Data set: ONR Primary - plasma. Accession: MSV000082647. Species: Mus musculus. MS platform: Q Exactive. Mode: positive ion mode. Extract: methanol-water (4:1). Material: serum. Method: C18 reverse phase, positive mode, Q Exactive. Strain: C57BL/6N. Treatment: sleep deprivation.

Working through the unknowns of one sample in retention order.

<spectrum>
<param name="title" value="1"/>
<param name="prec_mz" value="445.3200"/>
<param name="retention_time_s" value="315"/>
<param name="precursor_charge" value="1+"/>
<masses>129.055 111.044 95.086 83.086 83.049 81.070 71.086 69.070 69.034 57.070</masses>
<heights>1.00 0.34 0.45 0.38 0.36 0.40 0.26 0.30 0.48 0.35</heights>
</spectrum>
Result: Low-mass fragments fit 129.055 C6H9O3+, 111.044 C6H7O2+, 95.086 C7H11+, 83.086 C6H11+, 83.049 C5H7O+, 81.070 C6H9+, 71.086 C5H11+, 69.070 C5H9+, 69.034 C4H5O+, 57.070 C4H9+. Formula candidates: C22H45N4O3S+, score 0.09. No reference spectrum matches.

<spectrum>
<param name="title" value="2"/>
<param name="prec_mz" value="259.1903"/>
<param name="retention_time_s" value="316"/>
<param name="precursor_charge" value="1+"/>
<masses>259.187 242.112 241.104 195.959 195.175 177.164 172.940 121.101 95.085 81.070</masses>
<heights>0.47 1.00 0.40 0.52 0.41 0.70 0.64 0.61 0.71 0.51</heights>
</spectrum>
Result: Mass differences fit CH2O2 + H2O to 195.175. Low-mass fragments fit 95.085 C7H11+, 81.070 C6H9+. No confident formula. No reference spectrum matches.

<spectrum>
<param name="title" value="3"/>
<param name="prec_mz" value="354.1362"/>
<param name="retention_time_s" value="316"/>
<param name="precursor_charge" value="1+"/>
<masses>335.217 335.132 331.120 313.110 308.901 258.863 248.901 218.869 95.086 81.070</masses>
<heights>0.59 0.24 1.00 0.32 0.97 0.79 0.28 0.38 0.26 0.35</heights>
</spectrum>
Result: Low-mass fragments fit 95.086 C7H11+, 81.070 C6H9+. No confident formula. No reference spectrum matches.

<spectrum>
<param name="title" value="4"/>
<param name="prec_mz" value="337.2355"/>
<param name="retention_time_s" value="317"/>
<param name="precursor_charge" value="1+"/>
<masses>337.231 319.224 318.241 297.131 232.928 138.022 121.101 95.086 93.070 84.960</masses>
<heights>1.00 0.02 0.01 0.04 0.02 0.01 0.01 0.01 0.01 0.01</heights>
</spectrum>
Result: Mass differences fit H2O to 319.224. Low-mass fragments fit 121.101 C9H13+, 95.086 C7H11+, 93.070 C7H9+. No confident formula. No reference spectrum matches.

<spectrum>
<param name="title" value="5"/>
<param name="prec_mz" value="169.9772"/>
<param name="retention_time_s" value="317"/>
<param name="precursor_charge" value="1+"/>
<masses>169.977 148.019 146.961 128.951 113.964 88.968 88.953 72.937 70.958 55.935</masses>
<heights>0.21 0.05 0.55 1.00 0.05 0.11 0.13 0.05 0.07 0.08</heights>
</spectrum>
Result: Likely inorganic or metal-containing ion.

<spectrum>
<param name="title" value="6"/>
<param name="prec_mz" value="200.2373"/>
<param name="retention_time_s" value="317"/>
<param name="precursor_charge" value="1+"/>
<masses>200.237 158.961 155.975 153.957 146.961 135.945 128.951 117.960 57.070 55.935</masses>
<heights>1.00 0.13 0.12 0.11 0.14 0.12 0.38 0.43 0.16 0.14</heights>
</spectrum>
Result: Ion formula probably C13H30N+. Some main peaks are unassigned, so the spectrum may be mixed.

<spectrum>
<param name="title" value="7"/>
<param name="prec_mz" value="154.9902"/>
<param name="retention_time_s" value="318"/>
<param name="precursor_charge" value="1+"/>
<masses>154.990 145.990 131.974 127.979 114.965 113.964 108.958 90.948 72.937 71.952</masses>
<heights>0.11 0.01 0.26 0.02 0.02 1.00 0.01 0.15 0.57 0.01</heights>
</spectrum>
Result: Likely inorganic or metal-containing ion.

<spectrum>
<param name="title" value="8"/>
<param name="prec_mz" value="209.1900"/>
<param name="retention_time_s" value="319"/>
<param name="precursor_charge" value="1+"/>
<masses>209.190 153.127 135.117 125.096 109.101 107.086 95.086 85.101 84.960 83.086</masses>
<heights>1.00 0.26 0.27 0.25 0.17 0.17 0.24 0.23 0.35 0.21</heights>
<ann>"C14H25O+ (precursor)" "C10H17O+ (C4H8 lost)" "C10H15+ (C4H10O lost)" "C8H13O+ (C6H12 lost)" "C8H13+ (C6H12O lost)" "C8H11+ (C6H14O lost)" "C7H11+ (C7H14O lost)" "C6H13+ (C8H12O lost)" "" "C6H11+ (C8H14O lost)"</ann>
</spectrum>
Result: Ion formula C14H25O+; adduct and structure open.
Ranked candidates for C14H26O2 [M+H-H2O]+: 2,4,7,9-Tetramethyl-5-decyne-4,7-diol, CC(C)CC(C)(O)C#CC(C)(O)CC(C)C 0.30 | other 0.70

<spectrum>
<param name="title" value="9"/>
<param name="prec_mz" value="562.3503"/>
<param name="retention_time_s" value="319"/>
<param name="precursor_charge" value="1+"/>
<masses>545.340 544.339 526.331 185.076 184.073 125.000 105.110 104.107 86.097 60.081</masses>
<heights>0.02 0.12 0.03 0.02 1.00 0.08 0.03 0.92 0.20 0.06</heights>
<ann>"" "C28H51NO7P+ (H2O lost)" "" "" "C5H15NO4P+" "C2H6O4P+" "" "C5H14NO+" "C5H12N+" "C3H10N+"</ann>
</spectrum>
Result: Likely the lipid PC 20:2 (C28H52NO8P, [M+H]+).

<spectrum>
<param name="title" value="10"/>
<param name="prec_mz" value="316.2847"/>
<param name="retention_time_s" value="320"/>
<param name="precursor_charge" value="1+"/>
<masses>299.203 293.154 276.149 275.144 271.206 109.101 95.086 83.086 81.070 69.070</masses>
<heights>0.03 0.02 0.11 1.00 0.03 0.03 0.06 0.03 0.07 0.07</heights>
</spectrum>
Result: Ion formula probably C18H38NO3+. Some main peaks are unassigned, so the spectrum may be mixed.

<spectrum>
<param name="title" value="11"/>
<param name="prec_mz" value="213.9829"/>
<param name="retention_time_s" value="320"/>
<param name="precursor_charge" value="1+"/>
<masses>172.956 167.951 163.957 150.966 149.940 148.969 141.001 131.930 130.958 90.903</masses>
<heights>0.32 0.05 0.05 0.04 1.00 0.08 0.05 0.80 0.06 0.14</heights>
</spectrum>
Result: Likely inorganic or metal-containing ion.

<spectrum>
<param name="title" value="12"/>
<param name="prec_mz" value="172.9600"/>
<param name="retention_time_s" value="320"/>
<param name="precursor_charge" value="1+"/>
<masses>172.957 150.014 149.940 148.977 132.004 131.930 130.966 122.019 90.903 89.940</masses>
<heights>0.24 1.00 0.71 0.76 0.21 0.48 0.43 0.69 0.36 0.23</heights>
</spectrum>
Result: Likely inorganic or metal-containing ion.

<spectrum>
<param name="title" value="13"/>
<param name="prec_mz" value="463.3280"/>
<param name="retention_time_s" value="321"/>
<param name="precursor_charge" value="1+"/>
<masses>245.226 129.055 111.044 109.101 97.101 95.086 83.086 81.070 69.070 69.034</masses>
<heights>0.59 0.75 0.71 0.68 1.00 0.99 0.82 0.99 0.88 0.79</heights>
<ann>"C18H29+" "C6H9O3+" "C6H7O2+" "C8H13+" "C7H13+" "C7H11+" "C6H11+" "C6H9+" "C5H9+" "C4H5O+"</ann>
</spectrum>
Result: Ion C24H47O8+, likely [M+H]+ of C24H46O8; structure open. Class: Fatty Acyls.
Ranked candidates for C24H46O8 [M+H]+: CCCCCCCCC1OC1CCCCCCCC(=O)OCC(O)C(O)C(O)C(O)CO 0.09 | CCCCCCCCC(O)C(O)CCCCCCCC(=O)OCC(O)C1OCC(O)C1O (in silico) 0.07 | other 0.84

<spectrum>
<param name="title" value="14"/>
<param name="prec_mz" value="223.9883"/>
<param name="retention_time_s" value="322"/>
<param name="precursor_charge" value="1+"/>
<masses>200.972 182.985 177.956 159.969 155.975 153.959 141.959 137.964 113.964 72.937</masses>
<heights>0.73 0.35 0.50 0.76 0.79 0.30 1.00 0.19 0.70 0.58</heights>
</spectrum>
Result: Likely inorganic or metal-containing ion.

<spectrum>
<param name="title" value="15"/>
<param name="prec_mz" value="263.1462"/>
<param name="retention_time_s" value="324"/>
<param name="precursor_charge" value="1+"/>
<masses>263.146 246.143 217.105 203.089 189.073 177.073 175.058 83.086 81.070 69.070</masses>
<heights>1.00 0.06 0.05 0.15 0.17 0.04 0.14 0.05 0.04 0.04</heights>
<ann>"C8H19N6O4+ (precursor)" "" "C6H13N6O3+ (C2H6O lost)" "" "" "" "" "" "" ""</ann>
</spectrum>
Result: Ion formula probably C8H19N6O4+. The call may need more than this one scan.
Ranked candidates for C4H9N3O2 [2M+H]+: Creatine, CN(CC(=O)O)C(=N)N 0.30 | 2-carbamimidamidopropanoic acid, CC(NC(=N)N)C(=O)O 0.04 | other 0.66

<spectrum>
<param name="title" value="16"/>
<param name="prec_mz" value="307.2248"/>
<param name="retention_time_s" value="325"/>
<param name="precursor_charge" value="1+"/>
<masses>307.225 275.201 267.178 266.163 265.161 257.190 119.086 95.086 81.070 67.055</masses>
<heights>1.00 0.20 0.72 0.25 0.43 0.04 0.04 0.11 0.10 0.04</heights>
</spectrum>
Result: Ion formula probably C17H32NaO3+. A better scan would help confirm this.

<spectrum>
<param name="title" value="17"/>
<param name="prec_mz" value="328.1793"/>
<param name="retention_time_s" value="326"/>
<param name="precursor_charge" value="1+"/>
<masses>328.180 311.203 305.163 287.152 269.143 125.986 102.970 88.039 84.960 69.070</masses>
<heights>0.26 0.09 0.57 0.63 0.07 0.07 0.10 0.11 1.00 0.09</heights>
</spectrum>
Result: Low-mass fragments fit 88.039 C3H6NO2+, 69.070 C5H9+. No confident formula. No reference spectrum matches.

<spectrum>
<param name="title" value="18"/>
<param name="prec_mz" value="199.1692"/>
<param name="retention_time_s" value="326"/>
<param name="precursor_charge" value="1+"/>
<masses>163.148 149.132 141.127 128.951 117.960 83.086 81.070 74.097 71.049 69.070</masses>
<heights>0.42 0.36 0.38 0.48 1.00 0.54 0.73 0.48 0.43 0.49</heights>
<ann>"C12H19+ (2 H2O lost)" "C11H17+ (CH6O2 lost)" "C9H17O+ (C3H6O lost)" "" "" "C6H11+ (C6H12O2 lost)" "C6H9+ (C6H14O2 lost)" "" "C4H7O+ (C8H16O lost)" "C5H9+ (C7H14O2 lost)"</ann>
</spectrum>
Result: Ion formula C12H23O2+; adduct and structure open.

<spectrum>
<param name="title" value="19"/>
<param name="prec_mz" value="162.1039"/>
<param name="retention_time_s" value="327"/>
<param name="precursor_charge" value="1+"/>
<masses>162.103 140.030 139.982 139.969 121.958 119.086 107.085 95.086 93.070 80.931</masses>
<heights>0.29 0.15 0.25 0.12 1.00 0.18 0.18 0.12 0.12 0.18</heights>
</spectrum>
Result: Low-mass fragments fit 119.086 C9H11+, 107.085 C8H11+, 95.086 C7H11+, 93.070 C7H9+. No confident formula. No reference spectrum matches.

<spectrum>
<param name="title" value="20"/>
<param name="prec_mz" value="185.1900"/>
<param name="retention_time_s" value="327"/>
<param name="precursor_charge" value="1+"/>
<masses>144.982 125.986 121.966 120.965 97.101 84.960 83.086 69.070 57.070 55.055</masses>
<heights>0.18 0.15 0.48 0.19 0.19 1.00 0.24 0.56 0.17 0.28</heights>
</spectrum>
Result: Ion formula probably C12H25O+. Some main peaks are unassigned, so the spectrum may be mixed.

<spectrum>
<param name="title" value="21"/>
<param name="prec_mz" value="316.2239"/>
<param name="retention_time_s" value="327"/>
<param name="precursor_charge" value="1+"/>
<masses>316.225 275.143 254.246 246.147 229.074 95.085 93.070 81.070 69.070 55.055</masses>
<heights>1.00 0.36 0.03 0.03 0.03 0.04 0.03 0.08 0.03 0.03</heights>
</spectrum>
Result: Low-mass fragments fit 95.085 C7H11+, 93.070 C7H9+, 81.070 C6H9+, 69.070 C5H9+, 55.055 C4H7+. No confident formula. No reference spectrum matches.

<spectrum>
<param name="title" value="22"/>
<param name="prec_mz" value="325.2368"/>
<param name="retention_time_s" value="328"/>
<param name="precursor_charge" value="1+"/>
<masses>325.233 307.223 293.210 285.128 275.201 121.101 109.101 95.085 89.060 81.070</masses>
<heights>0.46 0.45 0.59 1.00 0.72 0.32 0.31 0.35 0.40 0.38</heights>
<ann>"" "" "" "" "C18H27O2+ (CH6O2 lost)" "C9H13+" "C8H13+" "C7H11+" "" "C6H9+"</ann>
</spectrum>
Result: Ion C19H33O4+, likely [M+H]+ of C19H32O4; structure open.

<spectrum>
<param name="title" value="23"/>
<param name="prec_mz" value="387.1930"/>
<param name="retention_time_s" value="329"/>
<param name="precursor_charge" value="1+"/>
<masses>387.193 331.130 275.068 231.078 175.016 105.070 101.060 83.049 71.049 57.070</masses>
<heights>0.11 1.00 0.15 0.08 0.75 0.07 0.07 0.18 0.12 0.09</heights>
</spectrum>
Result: Ion formula probably C21H27N2O5+.

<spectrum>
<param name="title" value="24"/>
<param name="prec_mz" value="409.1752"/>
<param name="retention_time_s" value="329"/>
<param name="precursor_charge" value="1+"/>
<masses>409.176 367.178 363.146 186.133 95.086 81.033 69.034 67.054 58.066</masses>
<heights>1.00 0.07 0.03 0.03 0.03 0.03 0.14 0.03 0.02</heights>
<ann>"C21H26N2NaO5+ (precursor)" "" "" "" "C7H11+" "C5H5O+" "C4H5O+" "C5H7+" "C3H8N+"</ann>
</spectrum>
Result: Ion formula probably C21H26N2NaO5+. Another ion of the same compound would help confirm this.

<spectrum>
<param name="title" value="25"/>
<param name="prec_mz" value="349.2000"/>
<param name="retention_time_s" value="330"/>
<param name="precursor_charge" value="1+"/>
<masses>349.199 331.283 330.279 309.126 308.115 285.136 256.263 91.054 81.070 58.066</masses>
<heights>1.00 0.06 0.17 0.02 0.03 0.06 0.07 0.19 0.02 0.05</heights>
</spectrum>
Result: Low-mass fragments fit 91.054 C7H7+, 81.070 C6H9+, 58.066 C3H8N+. Commonly read as 91.054 (benzyl or tropylium), though other structures fit. No confident formula. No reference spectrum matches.

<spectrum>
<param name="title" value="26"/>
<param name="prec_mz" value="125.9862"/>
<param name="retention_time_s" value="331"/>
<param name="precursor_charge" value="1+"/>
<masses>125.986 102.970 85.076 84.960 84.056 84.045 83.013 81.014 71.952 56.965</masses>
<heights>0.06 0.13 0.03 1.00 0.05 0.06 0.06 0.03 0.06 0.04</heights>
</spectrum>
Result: Reads as calcium adduct ion (CaC3H4NO2+).

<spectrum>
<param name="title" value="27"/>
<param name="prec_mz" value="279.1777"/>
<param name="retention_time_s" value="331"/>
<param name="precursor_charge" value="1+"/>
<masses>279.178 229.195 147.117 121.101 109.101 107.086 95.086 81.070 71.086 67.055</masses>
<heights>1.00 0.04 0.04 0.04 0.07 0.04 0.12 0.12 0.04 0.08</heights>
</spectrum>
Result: Low-mass fragments fit 147.117 C11H15+, 121.101 C9H13+, 109.101 C8H13+, 107.086 C8H11+, 95.086 C7H11+, 81.070 C6H9+, 71.086 C5H11+, 67.055 C5H7+. Formula candidates: C17H27OS+, score 0.32. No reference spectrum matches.

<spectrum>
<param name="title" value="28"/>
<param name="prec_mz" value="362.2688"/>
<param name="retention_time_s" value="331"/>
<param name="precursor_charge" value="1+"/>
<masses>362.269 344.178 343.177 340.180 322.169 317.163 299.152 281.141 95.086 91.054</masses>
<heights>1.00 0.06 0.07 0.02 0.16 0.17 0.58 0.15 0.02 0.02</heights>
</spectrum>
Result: Ion formula C22H36NO3+; adduct and structure open. A better scan would help confirm this. Some main peaks are unassigned, so the spectrum may be mixed.

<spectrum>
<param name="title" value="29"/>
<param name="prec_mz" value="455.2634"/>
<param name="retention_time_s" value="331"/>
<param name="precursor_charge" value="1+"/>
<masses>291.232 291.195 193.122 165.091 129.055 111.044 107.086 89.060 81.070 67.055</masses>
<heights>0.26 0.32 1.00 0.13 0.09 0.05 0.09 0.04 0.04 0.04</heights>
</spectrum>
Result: Formula candidates: C24H39O8+, score 0.84. Under C24H39O8+: assigned ions: 291.232 C19H31O2+, 291.195 C18H27O3+, 193.122 C12H17O2+, 165.091 C10H13O2+, 129.055 C6H9O3+, 111.044 C6H7O2+, 107.086 C8H11+, 89.060 C4H9O2+, 81.070 C6H9+, 67.055 C5H7+. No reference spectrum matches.

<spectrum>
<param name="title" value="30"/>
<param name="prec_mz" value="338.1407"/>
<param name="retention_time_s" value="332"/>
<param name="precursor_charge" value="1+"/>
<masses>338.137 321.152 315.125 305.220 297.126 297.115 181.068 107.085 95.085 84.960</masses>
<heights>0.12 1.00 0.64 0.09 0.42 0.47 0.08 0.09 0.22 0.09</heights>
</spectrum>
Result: Low-mass fragments fit 107.085 C8H11+, 95.085 C7H11+. No confident formula. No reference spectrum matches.
